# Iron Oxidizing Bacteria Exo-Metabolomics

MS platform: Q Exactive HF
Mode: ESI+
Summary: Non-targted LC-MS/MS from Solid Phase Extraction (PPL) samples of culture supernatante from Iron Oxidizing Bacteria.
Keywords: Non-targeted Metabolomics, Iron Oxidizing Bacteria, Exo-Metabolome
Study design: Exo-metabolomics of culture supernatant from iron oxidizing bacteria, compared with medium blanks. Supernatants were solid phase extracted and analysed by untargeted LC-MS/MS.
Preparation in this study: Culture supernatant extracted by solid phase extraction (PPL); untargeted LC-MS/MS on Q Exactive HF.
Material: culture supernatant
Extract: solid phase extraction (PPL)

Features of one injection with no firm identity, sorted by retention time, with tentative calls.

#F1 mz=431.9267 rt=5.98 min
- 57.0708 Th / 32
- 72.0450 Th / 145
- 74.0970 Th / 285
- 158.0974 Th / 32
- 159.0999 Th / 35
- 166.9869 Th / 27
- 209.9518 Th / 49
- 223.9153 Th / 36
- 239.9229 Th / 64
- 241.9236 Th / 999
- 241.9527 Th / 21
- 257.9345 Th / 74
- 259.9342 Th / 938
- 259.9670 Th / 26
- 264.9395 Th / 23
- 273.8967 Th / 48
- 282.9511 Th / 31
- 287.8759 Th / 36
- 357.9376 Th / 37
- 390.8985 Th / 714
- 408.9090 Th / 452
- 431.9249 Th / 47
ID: Reads as inorganic or metal-containing ion.

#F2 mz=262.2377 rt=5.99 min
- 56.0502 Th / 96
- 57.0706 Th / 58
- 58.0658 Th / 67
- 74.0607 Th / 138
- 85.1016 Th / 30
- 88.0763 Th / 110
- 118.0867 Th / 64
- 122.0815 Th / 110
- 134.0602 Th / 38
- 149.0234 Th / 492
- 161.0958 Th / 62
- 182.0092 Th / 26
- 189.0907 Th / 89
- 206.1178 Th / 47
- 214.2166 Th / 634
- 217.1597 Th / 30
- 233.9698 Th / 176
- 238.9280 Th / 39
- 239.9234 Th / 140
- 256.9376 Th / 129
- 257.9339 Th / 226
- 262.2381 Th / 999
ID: C14H32NO3+; most likely C14H31NO3 as [M+H]+. No structure assigned.

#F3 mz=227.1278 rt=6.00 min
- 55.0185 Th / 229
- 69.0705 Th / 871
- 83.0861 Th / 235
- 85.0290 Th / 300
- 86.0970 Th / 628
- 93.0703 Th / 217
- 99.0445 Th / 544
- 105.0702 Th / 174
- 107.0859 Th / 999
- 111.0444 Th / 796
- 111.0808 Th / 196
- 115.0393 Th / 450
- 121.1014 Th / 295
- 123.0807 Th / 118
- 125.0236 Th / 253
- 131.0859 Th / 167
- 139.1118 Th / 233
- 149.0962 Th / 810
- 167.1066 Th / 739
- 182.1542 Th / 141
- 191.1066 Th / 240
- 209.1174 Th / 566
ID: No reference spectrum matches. Formula: undetermined. Precursor loses H2O to 209.1174, 2 H2O to 191.1066, C2H4O2 to 167.1066. By mass alone: 149.0962 C10H13O+, 139.1118 C9H15O+, 125.0236 C6H5O3+, 123.0807 C8H11O+, 121.1014 C9H13+, 115.0393 C5H7O3+, 111.0808 C7H11O+, 111.0444 C6H7O2+, 107.0859 C8H11+, 105.0702 C8H9+, 99.0445 C5H7O2+, 93.0703 C7H9+, 86.0970 C5H12N+, 85.0290 C4H5O2+, 83.0861 C6H11+, 69.0705 C5H9+.

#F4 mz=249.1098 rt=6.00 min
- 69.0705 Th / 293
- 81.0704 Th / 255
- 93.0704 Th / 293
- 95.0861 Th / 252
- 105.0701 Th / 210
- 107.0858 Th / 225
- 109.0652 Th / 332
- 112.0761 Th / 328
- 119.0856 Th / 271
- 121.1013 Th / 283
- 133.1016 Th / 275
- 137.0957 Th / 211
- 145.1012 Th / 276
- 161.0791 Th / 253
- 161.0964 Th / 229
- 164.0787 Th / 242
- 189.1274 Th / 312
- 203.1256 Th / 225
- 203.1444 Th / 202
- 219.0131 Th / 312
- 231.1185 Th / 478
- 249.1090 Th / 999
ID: C12H18NaO4+; most likely C12H18O4 as [M+Na]+. No structure assigned. Another ion of the same compound would help confirm this.
Peak assignments: 69.0705 = C5H9+; 81.0704 = C6H9+; 93.0704 = C7H9+; 95.0861 = C7H11+; 105.0701 = C8H9+; 107.0858 = C8H11+; 109.0652 = C7H9O+; 119.0856 = C9H11+; 121.1013 = C9H13+; 133.1016 = C10H13+; 137.0957 = C9H13O+; 145.1012 = C11H13+; 161.0964 = C11H13O+ (CH5NaO3 lost); 249.1090 = C12H18NaO4+ precursor

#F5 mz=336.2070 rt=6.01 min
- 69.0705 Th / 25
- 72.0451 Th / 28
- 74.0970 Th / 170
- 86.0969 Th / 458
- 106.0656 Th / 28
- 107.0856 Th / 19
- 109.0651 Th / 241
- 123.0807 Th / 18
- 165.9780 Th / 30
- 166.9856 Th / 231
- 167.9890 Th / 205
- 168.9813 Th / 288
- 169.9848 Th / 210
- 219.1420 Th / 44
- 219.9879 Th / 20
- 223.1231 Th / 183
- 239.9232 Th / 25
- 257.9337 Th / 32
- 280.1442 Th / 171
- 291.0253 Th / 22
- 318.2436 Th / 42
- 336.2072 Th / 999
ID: Tentative composition C21H26N3O+.

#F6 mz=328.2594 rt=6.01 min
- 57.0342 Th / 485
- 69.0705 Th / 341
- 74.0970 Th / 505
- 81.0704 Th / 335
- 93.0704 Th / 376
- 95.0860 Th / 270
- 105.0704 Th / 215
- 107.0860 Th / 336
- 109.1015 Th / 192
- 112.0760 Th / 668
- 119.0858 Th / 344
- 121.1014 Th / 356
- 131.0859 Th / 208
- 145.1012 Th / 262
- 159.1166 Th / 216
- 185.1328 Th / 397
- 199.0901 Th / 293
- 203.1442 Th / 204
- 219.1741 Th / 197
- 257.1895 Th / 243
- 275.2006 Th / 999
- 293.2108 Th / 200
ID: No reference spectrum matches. Ranked ion formulas (unconfirmed): C17H34N3O3+, score 0.43. By mass alone: 121.1014 C9H13+, 119.0858 C9H11+, 112.0760 C6H10NO+, 109.1015 C8H13+, 107.0860 C8H11+, 105.0704 C8H9+, 95.0860 C7H11+, 93.0704 C7H9+, 81.0704 C6H9+, 74.0970 C4H12N+, 69.0705 C5H9+.

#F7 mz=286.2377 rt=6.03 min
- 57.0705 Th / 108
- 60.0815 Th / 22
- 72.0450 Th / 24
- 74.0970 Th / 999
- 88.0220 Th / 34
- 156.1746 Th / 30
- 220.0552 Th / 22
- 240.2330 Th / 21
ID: C16H32NO3+; most likely C16H31NO3 as [M+H]+. No structure assigned.
Peak assignments: 57.0705 = C4H9+; 74.0970 = C4H12N+
Candidates for C16H31NO3 [M+H]+, with the chance of each: CC(C)CNC(=O)CCCCCCCCCCC(=O)O (in silico) 0.06; 12-(diethylamino)-12-oxododecanoic acid, CCN(CC)C(=O)CCCCCCCCCCC(=O)O 0.04; other 0.90

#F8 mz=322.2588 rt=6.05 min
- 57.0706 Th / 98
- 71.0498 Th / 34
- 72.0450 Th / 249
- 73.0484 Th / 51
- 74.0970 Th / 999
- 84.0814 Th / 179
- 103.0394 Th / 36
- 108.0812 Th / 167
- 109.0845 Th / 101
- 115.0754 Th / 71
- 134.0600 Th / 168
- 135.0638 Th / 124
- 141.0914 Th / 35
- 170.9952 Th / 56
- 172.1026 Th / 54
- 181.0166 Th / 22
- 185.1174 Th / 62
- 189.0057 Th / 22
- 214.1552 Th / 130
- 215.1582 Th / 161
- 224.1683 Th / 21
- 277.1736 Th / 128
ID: Tentative composition C16H36NO5+.
Peak assignments: 57.0706 = C4H9+; 72.0450 = C3H6NO+; 74.0970 = C4H12N+; 84.0814 = C5H10N+; 108.0812 = C7H10N+; 115.0754 = C6H11O2+

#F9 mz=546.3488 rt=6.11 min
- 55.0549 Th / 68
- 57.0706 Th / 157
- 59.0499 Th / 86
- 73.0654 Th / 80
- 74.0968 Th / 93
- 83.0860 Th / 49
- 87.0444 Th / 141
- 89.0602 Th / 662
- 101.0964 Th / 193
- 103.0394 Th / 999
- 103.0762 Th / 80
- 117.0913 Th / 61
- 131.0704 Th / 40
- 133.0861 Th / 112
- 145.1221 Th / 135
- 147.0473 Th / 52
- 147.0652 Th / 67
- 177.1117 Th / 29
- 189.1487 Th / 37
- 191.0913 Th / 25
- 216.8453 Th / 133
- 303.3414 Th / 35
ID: Tentatively CCCCOCCOCCOCCOCCOCCOCCOCCOCCOCCOCC(=O)O (C24H48O12, [M+NH4]+).
Peak assignments: 55.0549 = C4H7+; 57.0706 = C4H9+; 59.0499 = C3H7O+; 73.0654 = C4H9O+; 83.0860 = C6H11+; 87.0444 = C4H7O2+; 89.0602 = C4H9O2+; 101.0964 = C6H13O+; 103.0394 = C4H7O3+; 103.0762 = C5H11O2+; 117.0913 = C6H13O2+; 131.0704 = C6H11O3+; 133.0861 = C6H13O3+; 145.1221 = C8H17O2+; 147.0652 = C6H11O4+
Candidates for C24H48O12 [M+NH4]+, with the chance of each: CCCCOCCOCCOCCOCCOCCOCCOCCOCCOCCOCC(=O)O 0.65; other 0.35

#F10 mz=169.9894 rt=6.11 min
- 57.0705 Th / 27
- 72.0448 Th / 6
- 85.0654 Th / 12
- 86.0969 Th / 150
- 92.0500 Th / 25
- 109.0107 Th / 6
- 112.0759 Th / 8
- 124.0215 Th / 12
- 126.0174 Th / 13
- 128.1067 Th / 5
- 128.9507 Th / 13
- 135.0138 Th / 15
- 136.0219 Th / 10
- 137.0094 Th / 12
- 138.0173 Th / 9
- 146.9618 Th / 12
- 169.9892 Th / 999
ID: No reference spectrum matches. Formula: undetermined.

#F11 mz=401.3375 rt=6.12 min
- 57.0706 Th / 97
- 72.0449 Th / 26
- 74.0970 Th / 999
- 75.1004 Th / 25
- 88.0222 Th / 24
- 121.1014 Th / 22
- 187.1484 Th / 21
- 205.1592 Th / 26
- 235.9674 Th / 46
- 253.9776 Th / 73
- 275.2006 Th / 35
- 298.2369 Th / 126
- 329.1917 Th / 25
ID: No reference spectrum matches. Ranked ion formulas (unconfirmed): C22H45N2O4+, score 0.47. By mass alone: 74.0970 C4H12N+.

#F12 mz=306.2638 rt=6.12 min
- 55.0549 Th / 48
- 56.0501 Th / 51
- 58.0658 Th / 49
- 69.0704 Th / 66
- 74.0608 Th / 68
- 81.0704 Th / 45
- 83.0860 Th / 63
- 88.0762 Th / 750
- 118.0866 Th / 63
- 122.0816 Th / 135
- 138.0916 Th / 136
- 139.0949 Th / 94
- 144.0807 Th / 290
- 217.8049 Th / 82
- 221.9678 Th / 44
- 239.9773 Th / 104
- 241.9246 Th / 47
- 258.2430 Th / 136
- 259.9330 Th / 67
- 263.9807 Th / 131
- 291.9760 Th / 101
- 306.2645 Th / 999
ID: Tentative composition C16H36NO4+.
Peak assignments: 55.0549 = C4H7+; 56.0501 = C3H6N+; 58.0658 = C3H8N+; 69.0704 = C5H9+; 74.0608 = C3H8NO+; 81.0704 = C6H9+; 83.0860 = C6H11+; 88.0762 = C4H10NO+; 118.0866 = C5H12NO2+; 122.0816 = C4H12NO3+; 138.0916 = C8H12NO+; 258.2430 = C15H32NO2+ (CH4O2 lost); 306.2645 = C16H36NO4+ precursor

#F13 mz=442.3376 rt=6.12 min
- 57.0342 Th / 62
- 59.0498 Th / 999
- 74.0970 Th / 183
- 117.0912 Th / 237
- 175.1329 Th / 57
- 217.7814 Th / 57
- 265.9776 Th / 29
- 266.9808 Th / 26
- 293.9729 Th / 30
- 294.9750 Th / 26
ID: [M+NH4]+ of C21H44O8, probably PPG (7), CC(O)COC(C)COC(C)COC(C)COC(C)COC(C)COC(C)CO. Class: Organooxygen compounds.
Peak assignments: 57.0342 = C3H5O+; 59.0498 = C3H7O+; 117.0912 = C6H13O2+; 175.1329 = C9H19O3+
Candidates for C21H44O8 [M+NH4]+, with the chance of each: PPG (7), CC(O)COC(C)COC(C)COC(C)COC(C)COC(C)COC(C)CO 0.83; CC(O)COCC(C)OCC(C)OCC(C)OCC(C)OCC(C)OCC(C)O 0.03; other 0.14

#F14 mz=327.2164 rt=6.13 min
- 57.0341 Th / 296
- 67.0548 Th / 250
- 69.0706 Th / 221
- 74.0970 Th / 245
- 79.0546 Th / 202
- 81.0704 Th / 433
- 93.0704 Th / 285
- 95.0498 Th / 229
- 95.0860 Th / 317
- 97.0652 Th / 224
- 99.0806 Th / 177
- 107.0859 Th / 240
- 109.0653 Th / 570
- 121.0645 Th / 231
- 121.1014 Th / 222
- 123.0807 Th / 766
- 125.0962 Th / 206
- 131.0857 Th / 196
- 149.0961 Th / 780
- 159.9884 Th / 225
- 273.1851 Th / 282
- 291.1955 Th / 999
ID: C18H31O5+; most likely C18H30O5 as [M+H]+. No structure assigned.
Peak assignments: 57.0341 = C3H5O+; 67.0548 = C5H7+; 69.0706 = C5H9+; 79.0546 = C6H7+; 81.0704 = C6H9+; 93.0704 = C7H9+; 95.0498 = C6H7O+; 95.0860 = C7H11+; 97.0652 = C6H9O+; 99.0806 = C6H11O+; 107.0859 = C8H11+; 109.0653 = C7H9O+; 121.0645 = C8H9O+; 121.1014 = C9H13+; 123.0807 = C8H11O+; 125.0962 = C8H13O+; 131.0857 = C10H11+; 149.0961 = C10H13O+; 273.1851 = C18H25O2+ (3 H2O lost); 291.1955 = C18H27O3+ (2 H2O lost)

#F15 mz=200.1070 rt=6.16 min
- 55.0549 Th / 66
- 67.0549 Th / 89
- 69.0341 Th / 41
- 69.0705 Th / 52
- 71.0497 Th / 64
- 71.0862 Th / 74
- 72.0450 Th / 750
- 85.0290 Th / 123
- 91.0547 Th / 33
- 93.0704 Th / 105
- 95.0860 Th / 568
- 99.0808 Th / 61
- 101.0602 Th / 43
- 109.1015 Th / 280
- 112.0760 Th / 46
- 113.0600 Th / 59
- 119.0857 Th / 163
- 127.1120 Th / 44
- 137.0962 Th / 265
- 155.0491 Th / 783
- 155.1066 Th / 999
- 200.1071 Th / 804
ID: C13H14NO+; most likely C13H13NO as [M+H]+. No structure assigned.
Peak assignments: 55.0549 = C4H7+; 67.0549 = C5H7+; 69.0341 = C4H5O+; 69.0705 = C5H9+; 71.0497 = C4H7O+; 72.0450 = C3H6NO+; 93.0704 = C7H9+; 95.0860 = C7H11+; 112.0760 = C6H10NO+ (C7H4 lost); 119.0857 = C9H11+ (C4H3NO lost); 155.0491 = C11H7O+ (C2H7N lost); 200.1071 = C13H14NO+ precursor

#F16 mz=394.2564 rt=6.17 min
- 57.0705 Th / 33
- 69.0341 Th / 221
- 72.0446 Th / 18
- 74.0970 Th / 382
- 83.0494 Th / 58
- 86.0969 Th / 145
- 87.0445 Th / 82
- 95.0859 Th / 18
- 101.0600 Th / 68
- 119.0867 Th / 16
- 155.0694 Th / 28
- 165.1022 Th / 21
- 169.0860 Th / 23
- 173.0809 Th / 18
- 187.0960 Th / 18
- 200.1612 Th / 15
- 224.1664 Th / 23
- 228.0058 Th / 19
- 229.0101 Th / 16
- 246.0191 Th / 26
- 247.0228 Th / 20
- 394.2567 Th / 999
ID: C20H37NNaO5+; most likely C20H37NO5 as [M+Na]+. No structure assigned. Another ion of the same compound would help confirm this.
Peak assignments: 57.0705 = C4H9+; 69.0341 = C4H5O+; 72.0446 = C3H6NO+; 74.0970 = C4H12N+; 83.0494 = C5H7O+; 86.0969 = C5H12N+; 87.0445 = C4H7O2+; 95.0859 = C7H11+; 101.0600 = C5H9O2+; 119.0867 = C9H11+; 169.0860 = C9H13O3+; 173.0809 = C8H13O4+; 394.2567 = C20H37NNaO5+ precursor

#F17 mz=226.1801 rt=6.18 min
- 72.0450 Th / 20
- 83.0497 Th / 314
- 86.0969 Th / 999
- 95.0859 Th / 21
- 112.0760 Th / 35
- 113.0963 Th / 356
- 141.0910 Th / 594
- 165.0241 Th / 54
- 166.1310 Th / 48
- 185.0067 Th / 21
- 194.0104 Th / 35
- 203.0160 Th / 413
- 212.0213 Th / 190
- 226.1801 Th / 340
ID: Tentative composition C13H24NO2+.
Peak assignments: 83.0497 = C5H7O+; 86.0969 = C5H12N+; 113.0963 = C7H13O+; 141.0910 = C8H13O2+ (C5H11N lost); 226.1801 = C13H24NO2+ precursor

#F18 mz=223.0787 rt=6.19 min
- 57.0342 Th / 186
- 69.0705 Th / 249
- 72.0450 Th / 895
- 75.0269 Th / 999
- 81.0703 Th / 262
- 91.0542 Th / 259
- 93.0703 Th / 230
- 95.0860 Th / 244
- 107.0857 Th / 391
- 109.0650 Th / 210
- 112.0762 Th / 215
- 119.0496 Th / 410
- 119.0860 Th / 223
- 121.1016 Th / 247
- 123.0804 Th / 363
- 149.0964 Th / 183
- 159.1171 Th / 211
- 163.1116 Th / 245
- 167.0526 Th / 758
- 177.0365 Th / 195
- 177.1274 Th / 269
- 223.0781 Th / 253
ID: Tentative composition C12H15O2S+.
Peak assignments: 57.0342 = C3H5O+; 69.0705 = C5H9+; 75.0269 = C3H7S+; 81.0703 = C6H9+; 91.0542 = C7H7+; 93.0703 = C7H9+; 95.0860 = C7H11+; 107.0857 = C8H11+; 109.0650 = C7H9O+; 119.0496 = C8H7O+; 119.0860 = C9H11+; 121.1016 = C9H13+; 123.0804 = C8H11O+ (C4H4OS lost); 149.0964 = C10H13O+ (C2H2OS lost); 159.1171 = C12H15+ (O2S lost); 163.1116 = C11H15O+ (COS lost); 167.0526 = C9H11OS+ (C3H4O lost); 177.0365 = C10H9OS+ (C2H6O lost); 223.0781 = C12H15O2S+ precursor

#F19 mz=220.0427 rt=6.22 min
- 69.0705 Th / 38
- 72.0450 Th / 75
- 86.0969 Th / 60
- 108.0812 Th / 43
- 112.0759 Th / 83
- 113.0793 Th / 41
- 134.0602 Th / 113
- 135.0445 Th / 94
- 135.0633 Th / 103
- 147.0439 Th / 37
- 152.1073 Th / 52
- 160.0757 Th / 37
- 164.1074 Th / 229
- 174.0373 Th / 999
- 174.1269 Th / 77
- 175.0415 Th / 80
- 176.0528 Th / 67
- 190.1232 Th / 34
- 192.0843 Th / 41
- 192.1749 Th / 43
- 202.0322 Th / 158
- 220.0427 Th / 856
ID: C11H10NO2S+; most likely C11H9NO2S as [M+H]+. No structure assigned.
Peak assignments: 72.0450 = C3H6NO+; 134.0602 = C8H8NO+ (C3H2OS lost); 135.0445 = C8H7O2+ (C3H3NS lost); 174.0373 = C10H8NS+ (CH2O2 lost); 176.0528 = C10H10NS+ (CO2 lost); 202.0322 = C11H8NOS+ (H2O lost); 220.0427 = C11H10NO2S+ precursor

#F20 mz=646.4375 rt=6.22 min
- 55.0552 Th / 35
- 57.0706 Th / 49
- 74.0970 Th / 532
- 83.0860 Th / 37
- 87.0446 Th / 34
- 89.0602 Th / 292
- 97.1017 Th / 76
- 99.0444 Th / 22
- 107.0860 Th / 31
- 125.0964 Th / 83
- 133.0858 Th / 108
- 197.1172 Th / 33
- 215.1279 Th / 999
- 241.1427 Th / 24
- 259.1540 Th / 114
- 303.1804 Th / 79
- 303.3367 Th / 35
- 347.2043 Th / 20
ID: Tentative composition C30H64NO13+. The call may need more than this one scan.
Peak assignments: 57.0706 = C4H9+; 89.0602 = C4H9O2+; 97.1017 = C7H13+; 125.0964 = C8H13O+; 133.0858 = C6H13O3+; 215.1279 = C11H19O4+; 259.1540 = C13H23O5+; 303.1804 = C15H27O6+

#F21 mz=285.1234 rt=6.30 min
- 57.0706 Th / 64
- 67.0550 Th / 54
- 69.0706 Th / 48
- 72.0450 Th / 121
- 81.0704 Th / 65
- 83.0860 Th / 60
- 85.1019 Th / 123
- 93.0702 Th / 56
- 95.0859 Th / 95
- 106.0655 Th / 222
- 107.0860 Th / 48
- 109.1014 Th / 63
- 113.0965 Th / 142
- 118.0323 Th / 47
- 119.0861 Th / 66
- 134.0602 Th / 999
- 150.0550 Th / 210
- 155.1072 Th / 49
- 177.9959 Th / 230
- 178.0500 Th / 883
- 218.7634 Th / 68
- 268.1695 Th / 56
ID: C16H17N2O3+; most likely C16H16N2O3 as [M+H]+. No structure assigned.
Peak assignments: 57.0706 = C4H9+; 67.0550 = C5H7+; 69.0706 = C5H9+; 72.0450 = C3H6NO+; 81.0704 = C6H9+; 83.0860 = C6H11+; 93.0702 = C7H9+; 95.0859 = C7H11+; 106.0655 = C7H8N+; 107.0860 = C8H11+; 109.1014 = C8H13+; 119.0861 = C9H11+; 134.0602 = C8H8NO+; 150.0550 = C8H8NO2+; 178.0500 = C9H8NO3+

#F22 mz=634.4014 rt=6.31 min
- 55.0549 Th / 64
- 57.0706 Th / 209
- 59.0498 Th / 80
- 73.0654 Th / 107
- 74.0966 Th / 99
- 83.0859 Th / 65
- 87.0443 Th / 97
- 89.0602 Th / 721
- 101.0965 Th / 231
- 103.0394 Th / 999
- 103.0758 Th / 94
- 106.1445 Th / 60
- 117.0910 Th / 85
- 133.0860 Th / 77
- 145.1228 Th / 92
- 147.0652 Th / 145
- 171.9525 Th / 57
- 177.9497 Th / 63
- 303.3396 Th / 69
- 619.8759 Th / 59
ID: Tentatively CCCCOCCOCCOCCOCCOCCOCCOCCOCCOCCOCCOCCOCC(=O)O (C28H56O14, [M+NH4]+). Class: Carboxylic acids and derivatives.
Peak assignments: 55.0549 = C4H7+; 57.0706 = C4H9+; 59.0498 = C3H7O+; 73.0654 = C4H9O+; 83.0859 = C6H11+; 87.0443 = C4H7O2+; 89.0602 = C4H9O2+; 101.0965 = C6H13O+; 103.0394 = C4H7O3+; 103.0758 = C5H11O2+; 117.0910 = C6H13O2+; 133.0860 = C6H13O3+; 145.1228 = C8H17O2+; 147.0652 = C6H11O4+
Candidates for C28H56O14 [M+NH4]+, with the chance of each: CCCCOCCOCCOCCOCCOCCOCCOCCOCCOCCOCCOCCOCC(=O)O 0.65; other 0.35
